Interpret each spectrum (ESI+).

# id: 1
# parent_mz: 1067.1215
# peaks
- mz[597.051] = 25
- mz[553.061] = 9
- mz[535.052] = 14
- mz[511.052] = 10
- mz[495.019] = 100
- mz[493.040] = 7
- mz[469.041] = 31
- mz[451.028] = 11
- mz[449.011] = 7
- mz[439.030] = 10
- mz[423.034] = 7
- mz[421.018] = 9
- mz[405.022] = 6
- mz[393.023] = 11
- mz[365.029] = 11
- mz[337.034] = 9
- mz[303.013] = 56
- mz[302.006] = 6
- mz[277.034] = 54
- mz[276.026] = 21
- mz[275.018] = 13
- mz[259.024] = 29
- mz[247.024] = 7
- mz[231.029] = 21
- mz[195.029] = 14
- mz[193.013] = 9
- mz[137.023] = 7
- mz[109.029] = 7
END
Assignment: C46H35O30+; most likely C46H34O30 as [M+H]+. No structure assigned. Estimated probability 0.90. CE 27.5.
Possible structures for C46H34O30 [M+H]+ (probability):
- Grandinin, O=C1OCC2OC(=O)c3cc(O)c(O)c(O)c3-c3c(O)c(O)c(O)c4c3C(=O)OC(C2OC(=O)c2cc(O)c(O)c(O)c2-c2c1cc(O)c(O)c2O)C1OC(=O)c2c-4c(O)c(O)c(O)c2C1C1(O)OC(CO)C(O)C1O (0.10)
- O=C1OCC2OC(=O)c3cc(O)c(O)c(O)c3-c3c(O)c(O)c(O)c4c3C(=O)OC(C2OC(=O)c2cc(O)c(O)c(O)c2-c2c1cc(O)c(O)c2O)C1OC(=O)c2c-4c(O)c(O)c(O)c2C1C(=O)C(O)C(O)C(O)CO (0.08)
- O=C1OCC2OC(=O)c3cc(O)c(O)c(O)c3-c3c(O)c(O)c(O)c4c3C(=O)OC(C2OC(=O)c2cc(O)c(O)c(O)c2-c2c1cc(O)c(O)c2O)C1OC(=O)c2c-4c(O)c(O)c(O)c2C1C1(O)OCC(O)C(O)C1O (0.05)
- other (0.77)
Peaks:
- 597.051: C27H17O16+
- 511.052: C24H15O13+
- 493.040: C24H13O12+
- 469.041: C22H13O12+
- 439.030: C21H11O11+
- 277.034: C13H9O7+
- 276.026: C13H8O7+•
- 275.018: C13H7O7+
- 259.024: C13H7O6+
- 247.024: C12H7O6+
- 231.029: C12H7O5+
- 195.029: C9H7O5+
- 193.013: C9H5O5+
- 137.023: C7H5O3+
- 109.029: C6H5O2+

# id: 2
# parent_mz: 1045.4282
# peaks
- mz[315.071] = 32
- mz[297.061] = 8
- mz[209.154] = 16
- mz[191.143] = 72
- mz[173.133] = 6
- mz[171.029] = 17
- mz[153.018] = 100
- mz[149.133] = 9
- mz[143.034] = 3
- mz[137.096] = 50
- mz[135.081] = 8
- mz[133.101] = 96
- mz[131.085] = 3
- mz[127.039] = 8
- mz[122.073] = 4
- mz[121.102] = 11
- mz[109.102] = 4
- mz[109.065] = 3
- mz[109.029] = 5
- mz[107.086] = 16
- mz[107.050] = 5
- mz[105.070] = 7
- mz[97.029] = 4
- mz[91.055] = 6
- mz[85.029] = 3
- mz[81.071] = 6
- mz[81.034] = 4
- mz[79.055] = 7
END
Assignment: Ion formula probably C52H69O22+. Estimated probability 0.62. CE 27.5.
Peaks:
- 315.071: C13H15O9+
- 297.061: C13H13O8+
- 209.154: C13H21O2+
- 191.143: C13H19O+
- 173.133: C13H17+
- 171.029: C7H7O5+
- 153.018: C7H5O4+
- 149.133: C11H17+
- 137.096: C9H13O+
- 135.081: C9H11O+
- 133.101: C10H13+
- 127.039: C6H7O3+
- 121.102: C9H13+
- 109.102: C8H13+
- 109.029: C6H5O2+
- 107.086: C8H11+
- 107.050: C7H7O+
- 105.070: C8H9+
- 97.029: C5H5O2+
- 91.055: C7H7+
- 81.071: C6H9+
- 81.034: C5H5O+
- 79.055: C6H7+

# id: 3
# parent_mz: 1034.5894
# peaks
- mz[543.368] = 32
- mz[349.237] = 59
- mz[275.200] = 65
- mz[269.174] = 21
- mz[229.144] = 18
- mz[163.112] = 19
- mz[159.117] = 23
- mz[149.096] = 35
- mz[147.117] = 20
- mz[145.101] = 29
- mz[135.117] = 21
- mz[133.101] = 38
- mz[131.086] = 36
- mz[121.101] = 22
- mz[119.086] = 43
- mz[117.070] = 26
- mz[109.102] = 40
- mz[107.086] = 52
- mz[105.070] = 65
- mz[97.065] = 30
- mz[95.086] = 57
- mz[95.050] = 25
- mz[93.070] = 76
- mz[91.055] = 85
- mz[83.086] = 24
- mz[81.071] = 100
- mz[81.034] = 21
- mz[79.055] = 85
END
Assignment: Low-mass fragments fit 163.112 C11H15O+, 159.117 C12H15+, 149.096 C10H13O+, 147.117 C11H15+, 145.101 C11H13+, 135.117 C10H15+, 133.101 C10H13+, 131.086 C10H11+, 121.101 C9H13+, 119.086 C9H11+, 117.070 C9H9+, 109.102 C8H13+, 107.086 C8H11+, 105.070 C8H9+, 97.065 C6H9O+, 95.086 C7H11+, 95.050 C6H7O+, 93.070 C7H9+, 91.055 C7H7+. CE 27.5.

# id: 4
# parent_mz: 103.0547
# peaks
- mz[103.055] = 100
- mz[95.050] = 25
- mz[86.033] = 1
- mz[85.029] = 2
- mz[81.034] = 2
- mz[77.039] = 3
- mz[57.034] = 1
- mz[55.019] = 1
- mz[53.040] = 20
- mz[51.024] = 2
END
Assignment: Unknown. CE 27.5.

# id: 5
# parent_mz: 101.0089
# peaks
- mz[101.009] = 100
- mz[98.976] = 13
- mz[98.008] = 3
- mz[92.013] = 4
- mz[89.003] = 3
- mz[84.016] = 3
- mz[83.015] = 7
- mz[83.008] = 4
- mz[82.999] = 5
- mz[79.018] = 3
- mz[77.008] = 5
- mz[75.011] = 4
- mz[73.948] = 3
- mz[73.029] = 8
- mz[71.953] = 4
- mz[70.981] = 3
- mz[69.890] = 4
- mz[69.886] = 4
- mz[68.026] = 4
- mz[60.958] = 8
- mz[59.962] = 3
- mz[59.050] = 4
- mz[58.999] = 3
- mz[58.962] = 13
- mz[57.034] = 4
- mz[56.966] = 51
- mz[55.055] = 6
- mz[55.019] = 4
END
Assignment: Precursor loses H2O to 82.999, C3H6 to 58.962. CE 27.5.

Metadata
Study organism: Syzygium hancei
Instrument: Q Exactive
Study: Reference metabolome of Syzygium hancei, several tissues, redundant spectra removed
